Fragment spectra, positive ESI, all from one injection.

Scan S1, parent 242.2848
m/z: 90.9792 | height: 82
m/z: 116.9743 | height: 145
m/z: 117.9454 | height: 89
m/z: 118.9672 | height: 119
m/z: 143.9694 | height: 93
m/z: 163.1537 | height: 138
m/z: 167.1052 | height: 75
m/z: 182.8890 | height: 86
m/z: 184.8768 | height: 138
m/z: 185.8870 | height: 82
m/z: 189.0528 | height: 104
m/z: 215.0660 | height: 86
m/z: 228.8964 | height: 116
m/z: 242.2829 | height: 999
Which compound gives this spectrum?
The ion is C16H36N+. A better scan would help confirm this. Retention 792 s.

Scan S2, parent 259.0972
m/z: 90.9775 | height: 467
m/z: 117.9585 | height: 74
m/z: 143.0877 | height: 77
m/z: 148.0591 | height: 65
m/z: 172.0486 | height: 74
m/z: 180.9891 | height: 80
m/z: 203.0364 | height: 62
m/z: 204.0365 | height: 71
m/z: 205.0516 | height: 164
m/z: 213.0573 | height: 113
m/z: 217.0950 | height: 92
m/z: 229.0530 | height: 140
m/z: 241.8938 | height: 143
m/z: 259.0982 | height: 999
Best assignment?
The ion is C15H15O4+. A better scan would help confirm this. Some main peaks are unassigned, so the spectrum may be mixed. Retention 792 s.

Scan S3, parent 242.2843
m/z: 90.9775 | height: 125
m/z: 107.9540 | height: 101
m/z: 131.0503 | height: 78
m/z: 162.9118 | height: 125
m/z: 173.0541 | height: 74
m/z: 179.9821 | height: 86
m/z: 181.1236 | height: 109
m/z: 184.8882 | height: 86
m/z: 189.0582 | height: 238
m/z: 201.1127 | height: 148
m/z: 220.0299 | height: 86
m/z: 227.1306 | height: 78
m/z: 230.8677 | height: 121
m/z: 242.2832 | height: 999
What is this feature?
Tentative composition C16H36N+. Retention 793 s.

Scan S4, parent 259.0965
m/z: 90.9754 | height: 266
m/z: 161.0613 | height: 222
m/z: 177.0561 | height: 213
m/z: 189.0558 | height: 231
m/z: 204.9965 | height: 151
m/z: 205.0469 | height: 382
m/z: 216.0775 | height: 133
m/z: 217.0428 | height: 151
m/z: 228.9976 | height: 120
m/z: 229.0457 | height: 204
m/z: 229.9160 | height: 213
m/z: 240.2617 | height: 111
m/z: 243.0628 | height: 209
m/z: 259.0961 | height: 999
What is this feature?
Tentative composition C15H15O4+. Retention 794 s.

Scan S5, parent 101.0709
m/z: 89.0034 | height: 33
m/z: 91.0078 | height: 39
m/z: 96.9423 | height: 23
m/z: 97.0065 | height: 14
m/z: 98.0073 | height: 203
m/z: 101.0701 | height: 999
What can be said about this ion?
Tentative composition C4H9N2O+. A better scan would help confirm this. Retention 795 s.

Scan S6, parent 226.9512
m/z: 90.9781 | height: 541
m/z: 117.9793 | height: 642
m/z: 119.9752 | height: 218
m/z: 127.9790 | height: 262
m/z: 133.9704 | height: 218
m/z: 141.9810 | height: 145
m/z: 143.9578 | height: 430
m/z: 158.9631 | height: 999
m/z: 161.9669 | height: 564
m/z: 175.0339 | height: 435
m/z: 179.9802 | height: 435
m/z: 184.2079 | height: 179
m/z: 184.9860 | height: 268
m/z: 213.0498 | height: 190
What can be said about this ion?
Likely inorganic or metal-containing ion. A better scan would help confirm this. Retention 797 s.

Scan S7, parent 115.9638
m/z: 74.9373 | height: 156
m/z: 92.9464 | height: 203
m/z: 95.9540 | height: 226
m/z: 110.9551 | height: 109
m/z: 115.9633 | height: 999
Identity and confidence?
Likely inorganic or metal-containing ion. Retention 797 s.

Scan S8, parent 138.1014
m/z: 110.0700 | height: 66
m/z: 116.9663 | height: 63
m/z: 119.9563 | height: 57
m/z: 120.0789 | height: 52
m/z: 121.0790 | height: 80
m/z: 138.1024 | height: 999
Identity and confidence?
The ion is C7H12N3+. A better scan would help confirm this. Retention 798 s.

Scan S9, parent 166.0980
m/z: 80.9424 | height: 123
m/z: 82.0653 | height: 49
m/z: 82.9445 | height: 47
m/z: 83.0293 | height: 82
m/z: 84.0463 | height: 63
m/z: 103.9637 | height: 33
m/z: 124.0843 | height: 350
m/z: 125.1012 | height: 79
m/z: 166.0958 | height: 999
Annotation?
Tentative composition C8H12N3O+. A better scan would help confirm this. Retention 798 s.

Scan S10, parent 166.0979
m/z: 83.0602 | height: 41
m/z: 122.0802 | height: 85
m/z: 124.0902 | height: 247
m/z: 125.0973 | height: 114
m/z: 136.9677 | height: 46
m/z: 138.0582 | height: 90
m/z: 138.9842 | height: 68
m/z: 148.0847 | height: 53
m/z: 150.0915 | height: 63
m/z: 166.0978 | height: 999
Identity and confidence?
Tentative composition C8H12N3O+. A better scan would help confirm this. Retention 799 s.

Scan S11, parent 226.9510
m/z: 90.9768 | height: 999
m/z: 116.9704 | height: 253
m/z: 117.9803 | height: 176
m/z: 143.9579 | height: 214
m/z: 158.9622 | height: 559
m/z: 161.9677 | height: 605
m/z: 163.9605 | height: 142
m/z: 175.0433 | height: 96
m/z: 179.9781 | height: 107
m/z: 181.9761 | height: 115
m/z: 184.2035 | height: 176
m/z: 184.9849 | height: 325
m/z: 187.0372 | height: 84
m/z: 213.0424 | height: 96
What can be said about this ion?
Likely inorganic or metal-containing ion. Retention 800 s.

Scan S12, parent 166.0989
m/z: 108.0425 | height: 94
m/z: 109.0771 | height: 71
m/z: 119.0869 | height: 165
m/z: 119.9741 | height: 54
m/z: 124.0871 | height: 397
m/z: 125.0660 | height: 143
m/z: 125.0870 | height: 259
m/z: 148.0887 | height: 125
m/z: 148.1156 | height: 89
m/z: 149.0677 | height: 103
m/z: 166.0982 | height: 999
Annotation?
Mass differences fit H2O to 148.0887, C2H2O to 124.0871. Low-mass fragments fit 109.0771 C6H9N2+. Retention 801 s.

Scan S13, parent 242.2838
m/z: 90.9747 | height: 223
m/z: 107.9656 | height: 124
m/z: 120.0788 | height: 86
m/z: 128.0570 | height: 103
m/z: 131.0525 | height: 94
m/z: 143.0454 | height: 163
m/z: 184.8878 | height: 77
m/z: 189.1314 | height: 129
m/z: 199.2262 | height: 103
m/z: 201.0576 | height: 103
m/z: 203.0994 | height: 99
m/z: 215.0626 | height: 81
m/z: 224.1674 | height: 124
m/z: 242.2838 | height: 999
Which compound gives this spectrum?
Tentative composition C16H36N+. Retention 802 s.

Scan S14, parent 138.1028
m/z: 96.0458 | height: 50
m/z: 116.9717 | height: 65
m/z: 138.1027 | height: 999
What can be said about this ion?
The ion is C7H12N3+. A better scan would help confirm this. Retention 802 s.

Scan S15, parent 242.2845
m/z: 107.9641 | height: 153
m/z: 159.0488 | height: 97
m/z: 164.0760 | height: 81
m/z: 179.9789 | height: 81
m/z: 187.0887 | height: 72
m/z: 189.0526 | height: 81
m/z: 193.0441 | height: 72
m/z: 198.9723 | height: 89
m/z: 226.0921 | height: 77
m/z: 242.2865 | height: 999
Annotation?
Tentative composition C16H36N+. Retention 803 s.

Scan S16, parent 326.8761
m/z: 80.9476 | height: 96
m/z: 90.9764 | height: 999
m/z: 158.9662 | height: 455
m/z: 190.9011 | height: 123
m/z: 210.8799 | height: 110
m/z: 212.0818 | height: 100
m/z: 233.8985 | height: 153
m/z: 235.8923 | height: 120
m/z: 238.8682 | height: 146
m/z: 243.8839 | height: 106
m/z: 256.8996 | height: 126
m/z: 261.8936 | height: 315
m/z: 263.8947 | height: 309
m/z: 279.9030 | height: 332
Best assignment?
Likely inorganic or metal-containing ion. A better scan would help confirm this. Retention 804 s.

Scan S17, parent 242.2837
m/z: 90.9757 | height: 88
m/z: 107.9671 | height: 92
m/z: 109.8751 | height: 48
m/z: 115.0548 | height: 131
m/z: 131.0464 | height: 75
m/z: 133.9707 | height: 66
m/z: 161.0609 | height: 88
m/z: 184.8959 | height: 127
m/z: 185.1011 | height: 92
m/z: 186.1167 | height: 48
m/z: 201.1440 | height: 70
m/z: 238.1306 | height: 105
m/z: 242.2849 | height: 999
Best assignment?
Tentative composition C16H36N+. Retention 804 s.

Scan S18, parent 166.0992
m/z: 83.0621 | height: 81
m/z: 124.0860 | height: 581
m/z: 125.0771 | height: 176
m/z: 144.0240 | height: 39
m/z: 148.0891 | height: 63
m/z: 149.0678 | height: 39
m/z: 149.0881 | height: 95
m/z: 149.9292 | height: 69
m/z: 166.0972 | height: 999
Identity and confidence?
Tentative composition C8H12N3O+. A better scan would help confirm this. Retention 804 s.
Peak assignments: 124.0860 C6H10N3+ (loss of C2H2O) | 166.0972 C8H12N3O+ precursor

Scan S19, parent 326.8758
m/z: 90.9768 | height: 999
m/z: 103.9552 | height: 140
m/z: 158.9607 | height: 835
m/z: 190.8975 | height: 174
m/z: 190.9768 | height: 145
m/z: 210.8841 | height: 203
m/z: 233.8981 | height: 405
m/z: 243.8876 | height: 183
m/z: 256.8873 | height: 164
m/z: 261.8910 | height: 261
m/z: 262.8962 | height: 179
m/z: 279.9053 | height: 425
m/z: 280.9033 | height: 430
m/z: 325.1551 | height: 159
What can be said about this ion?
Likely inorganic or metal-containing ion. A better scan would help confirm this. Retention 805 s.

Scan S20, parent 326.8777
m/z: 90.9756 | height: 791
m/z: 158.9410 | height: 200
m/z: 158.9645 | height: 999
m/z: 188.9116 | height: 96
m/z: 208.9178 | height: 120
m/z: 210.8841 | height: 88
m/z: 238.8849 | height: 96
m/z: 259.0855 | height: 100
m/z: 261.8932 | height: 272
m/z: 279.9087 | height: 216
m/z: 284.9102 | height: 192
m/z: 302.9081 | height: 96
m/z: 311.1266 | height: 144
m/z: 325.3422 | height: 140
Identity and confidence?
Likely inorganic or metal-containing ion. A better scan would help confirm this. Retention 806 s.

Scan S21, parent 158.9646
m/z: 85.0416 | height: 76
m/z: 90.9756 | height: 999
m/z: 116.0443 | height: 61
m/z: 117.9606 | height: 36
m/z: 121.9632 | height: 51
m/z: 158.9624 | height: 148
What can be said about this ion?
Likely salt cluster ion: C2H2O4Na3+. A better scan would help confirm this. Retention 807 s.

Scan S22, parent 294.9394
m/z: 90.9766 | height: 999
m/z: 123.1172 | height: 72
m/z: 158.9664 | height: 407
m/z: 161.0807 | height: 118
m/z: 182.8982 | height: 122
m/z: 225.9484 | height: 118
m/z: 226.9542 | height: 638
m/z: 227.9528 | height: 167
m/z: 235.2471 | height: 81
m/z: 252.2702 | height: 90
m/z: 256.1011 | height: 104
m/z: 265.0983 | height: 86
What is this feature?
Likely salt cluster ion: C4O4F6Na3+. Retention 807 s.

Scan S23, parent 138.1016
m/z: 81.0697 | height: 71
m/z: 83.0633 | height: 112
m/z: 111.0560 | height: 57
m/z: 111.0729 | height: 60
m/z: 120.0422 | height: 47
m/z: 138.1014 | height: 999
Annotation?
The ion is C7H12N3+. A better scan would help confirm this. Retention 808 s.

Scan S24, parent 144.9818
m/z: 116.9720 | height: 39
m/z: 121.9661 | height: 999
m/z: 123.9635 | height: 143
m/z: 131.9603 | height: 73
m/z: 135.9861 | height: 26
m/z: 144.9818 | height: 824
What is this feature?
Likely inorganic or metal-containing ion. Retention 809 s.

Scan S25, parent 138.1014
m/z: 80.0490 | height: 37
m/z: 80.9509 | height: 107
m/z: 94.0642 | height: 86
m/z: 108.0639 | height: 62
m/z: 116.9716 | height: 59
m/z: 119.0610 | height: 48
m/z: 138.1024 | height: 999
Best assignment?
The ion is C7H12N3+. A better scan would help confirm this. Retention 809 s.

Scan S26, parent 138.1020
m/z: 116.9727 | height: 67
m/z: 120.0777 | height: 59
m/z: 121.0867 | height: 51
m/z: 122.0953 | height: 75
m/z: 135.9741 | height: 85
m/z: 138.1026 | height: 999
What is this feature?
Tentative composition C7H12N3+. Retention 810 s.

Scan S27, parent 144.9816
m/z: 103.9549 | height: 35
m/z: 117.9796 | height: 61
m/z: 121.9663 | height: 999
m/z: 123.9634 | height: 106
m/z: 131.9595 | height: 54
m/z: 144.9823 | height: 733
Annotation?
Likely inorganic or metal-containing ion. Retention 812 s.

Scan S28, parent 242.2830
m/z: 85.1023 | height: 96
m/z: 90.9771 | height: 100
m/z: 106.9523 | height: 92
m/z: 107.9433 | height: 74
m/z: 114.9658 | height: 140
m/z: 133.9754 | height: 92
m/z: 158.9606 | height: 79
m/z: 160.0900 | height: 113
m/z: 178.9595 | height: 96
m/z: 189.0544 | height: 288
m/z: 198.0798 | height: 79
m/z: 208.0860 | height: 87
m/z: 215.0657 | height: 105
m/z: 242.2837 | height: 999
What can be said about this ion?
Tentative composition C16H36N+. A better scan would help confirm this. Retention 815 s.

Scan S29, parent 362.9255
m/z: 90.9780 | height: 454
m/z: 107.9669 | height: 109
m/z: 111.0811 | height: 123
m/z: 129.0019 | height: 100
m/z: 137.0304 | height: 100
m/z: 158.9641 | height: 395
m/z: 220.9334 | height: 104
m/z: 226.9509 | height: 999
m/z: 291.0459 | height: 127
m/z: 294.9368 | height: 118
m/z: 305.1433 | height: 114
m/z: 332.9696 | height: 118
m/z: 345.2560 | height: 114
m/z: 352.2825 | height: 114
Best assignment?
Likely inorganic or metal-containing ion. A better scan would help confirm this. Retention 818 s.

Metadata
Organism or sample type: Citrus sinensis
Instrument: maXis 4G
Preparation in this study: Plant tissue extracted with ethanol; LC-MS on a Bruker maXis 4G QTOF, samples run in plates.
Sample metadata: hlb disease rating: 3; genotype: rootstock: Sour Orange; strain: Parson Brown; health: Sick; material: Roots
Title: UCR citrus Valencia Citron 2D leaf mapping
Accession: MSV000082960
